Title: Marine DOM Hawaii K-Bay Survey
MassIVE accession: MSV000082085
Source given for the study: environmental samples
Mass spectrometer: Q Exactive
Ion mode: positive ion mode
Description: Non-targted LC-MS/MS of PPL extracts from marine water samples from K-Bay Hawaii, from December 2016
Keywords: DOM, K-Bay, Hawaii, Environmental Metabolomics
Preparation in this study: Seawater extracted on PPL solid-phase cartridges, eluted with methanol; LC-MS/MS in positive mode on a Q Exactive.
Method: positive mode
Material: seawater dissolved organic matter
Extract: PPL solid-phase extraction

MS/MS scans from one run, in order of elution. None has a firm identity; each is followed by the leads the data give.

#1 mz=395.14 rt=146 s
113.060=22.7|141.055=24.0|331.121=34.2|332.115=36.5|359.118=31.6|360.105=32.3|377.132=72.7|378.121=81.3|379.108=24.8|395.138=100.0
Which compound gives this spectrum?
Probably not a sample metabolite as such: calcium adduct ion, CaC13H29N3O6S+. This scan alone may not settle the call.

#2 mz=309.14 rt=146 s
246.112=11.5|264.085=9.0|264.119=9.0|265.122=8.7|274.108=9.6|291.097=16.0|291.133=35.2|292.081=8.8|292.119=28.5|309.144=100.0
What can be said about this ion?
Probably not a sample metabolite as such: calcium adduct ion, CaC12H29O4S+.

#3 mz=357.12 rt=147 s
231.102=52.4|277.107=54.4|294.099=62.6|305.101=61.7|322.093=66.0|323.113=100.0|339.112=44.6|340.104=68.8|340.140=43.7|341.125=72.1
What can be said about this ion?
Probably not a sample metabolite as such: calcium adduct ion, CaC13H23N3O6+.

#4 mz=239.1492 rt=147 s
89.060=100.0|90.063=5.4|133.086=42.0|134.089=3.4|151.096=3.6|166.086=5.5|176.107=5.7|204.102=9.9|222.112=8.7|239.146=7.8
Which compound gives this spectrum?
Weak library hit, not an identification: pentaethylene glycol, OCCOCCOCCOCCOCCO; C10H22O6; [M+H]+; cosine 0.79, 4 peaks. No formula scored well. By mass alone: 89.060 C4H9O2+. Possible markers: 89.060 (polyethylene glycol unit).

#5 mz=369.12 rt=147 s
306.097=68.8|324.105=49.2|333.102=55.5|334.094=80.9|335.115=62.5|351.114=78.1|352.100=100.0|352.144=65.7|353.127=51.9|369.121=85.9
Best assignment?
Likely metal adduct ion.

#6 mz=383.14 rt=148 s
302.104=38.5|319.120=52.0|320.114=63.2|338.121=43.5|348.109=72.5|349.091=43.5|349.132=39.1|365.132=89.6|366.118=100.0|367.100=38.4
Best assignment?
Likely metal adduct ion.

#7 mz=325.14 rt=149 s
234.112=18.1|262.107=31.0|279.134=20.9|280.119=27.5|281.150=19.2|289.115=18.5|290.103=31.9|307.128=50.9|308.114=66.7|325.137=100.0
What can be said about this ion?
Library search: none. No formula scored well.

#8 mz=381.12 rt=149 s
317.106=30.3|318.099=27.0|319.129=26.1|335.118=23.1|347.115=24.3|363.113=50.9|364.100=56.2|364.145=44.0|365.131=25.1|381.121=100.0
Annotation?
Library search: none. No formula scored well.

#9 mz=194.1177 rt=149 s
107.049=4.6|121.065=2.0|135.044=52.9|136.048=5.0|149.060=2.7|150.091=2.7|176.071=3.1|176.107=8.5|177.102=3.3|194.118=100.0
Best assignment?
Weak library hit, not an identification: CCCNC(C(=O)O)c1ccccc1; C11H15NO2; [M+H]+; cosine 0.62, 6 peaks. No formula scored well.

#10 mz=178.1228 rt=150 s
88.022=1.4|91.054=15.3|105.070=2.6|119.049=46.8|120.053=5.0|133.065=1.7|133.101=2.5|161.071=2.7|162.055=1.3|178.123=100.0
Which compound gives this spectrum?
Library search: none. No formula scored well. By mass alone: 133.101 C10H13+, 105.070 C8H9+, 91.054 C7H7+. Possible markers: 91.054 (benzyl or tropylium).

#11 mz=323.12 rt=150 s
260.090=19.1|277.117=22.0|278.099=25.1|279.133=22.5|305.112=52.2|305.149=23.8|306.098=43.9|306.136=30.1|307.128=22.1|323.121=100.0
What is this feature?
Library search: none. No formula scored well.

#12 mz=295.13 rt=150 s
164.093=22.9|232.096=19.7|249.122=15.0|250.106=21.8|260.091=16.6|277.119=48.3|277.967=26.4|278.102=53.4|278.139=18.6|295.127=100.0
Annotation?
Probably not a sample metabolite as such: calcium adduct ion, CaC11H24N2O3Na+.

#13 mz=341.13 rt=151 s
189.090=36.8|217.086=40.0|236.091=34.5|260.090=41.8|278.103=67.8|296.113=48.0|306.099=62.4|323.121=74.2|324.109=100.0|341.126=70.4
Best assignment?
Likely metal adduct ion.

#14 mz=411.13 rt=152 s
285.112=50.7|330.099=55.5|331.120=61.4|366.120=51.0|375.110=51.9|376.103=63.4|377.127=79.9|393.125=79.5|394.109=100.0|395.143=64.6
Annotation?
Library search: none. No formula scored well.

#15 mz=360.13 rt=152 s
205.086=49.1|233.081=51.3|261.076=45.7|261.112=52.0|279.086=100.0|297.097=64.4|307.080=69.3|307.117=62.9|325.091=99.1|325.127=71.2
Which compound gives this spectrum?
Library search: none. No formula scored well.

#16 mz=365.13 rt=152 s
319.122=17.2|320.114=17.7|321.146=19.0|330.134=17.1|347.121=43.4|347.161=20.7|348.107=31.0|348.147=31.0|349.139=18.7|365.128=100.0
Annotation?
Likely metal adduct ion.

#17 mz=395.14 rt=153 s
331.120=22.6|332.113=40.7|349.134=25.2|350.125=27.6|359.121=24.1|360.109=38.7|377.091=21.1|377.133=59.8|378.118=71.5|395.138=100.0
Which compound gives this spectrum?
Probably not a sample metabolite as such: calcium adduct ion, CaC13H29N3O6S+. This scan alone may not settle the call.

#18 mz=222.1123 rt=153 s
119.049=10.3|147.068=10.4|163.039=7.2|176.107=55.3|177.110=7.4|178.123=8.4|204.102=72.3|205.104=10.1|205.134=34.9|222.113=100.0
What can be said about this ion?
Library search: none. No formula scored well.

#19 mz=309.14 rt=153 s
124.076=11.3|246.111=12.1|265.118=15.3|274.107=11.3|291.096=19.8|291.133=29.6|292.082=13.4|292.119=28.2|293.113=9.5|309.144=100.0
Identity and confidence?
Probably not a sample metabolite as such: calcium adduct ion, CaC12H29O4S+.

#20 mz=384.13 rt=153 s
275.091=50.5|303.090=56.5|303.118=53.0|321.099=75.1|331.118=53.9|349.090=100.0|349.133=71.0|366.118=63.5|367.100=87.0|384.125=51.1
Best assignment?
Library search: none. No formula scored well.

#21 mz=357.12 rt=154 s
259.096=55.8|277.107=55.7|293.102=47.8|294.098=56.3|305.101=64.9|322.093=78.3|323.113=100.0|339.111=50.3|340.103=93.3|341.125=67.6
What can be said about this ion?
Probably not a sample metabolite as such: calcium adduct ion, CaC13H23N3O6+.

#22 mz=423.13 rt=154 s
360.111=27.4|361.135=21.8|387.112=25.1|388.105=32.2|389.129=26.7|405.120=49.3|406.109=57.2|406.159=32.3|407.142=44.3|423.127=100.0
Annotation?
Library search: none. No formula scored well.

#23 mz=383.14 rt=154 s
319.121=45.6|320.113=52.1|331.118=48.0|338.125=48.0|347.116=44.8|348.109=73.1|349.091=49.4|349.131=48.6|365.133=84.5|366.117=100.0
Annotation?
Likely metal adduct ion.

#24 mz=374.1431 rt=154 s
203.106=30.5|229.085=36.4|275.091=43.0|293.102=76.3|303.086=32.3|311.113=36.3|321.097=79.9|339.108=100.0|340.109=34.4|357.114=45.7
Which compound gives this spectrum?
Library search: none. No formula scored well.

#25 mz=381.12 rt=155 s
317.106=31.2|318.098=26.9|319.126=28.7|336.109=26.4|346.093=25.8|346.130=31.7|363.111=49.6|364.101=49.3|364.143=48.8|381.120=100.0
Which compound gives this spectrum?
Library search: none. No formula scored well.

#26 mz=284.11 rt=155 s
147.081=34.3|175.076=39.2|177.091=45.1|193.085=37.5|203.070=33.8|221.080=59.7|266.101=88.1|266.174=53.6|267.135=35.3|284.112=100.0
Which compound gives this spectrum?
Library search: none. No formula scored well.

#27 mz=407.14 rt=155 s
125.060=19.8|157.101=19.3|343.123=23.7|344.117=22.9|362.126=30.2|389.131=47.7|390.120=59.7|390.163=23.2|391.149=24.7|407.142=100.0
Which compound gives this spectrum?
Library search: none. No formula scored well. By mass alone: 157.101 C12H13+.

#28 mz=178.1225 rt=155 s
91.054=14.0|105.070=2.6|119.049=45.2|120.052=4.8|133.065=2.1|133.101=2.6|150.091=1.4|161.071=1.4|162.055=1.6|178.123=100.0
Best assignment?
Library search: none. No formula scored well. By mass alone: 133.101 C10H13+, 105.070 C8H9+, 91.054 C7H7+. Possible markers: 91.054 (benzyl or tropylium).

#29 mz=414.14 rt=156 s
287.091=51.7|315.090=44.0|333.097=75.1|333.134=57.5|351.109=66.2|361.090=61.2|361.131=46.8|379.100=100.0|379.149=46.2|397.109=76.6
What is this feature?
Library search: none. No formula scored well.

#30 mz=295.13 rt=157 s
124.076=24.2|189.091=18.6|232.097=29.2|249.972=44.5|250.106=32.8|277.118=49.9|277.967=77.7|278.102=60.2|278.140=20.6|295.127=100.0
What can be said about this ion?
Probably not a sample metabolite as such: calcium adduct ion, CaC11H24N2O3Na+.
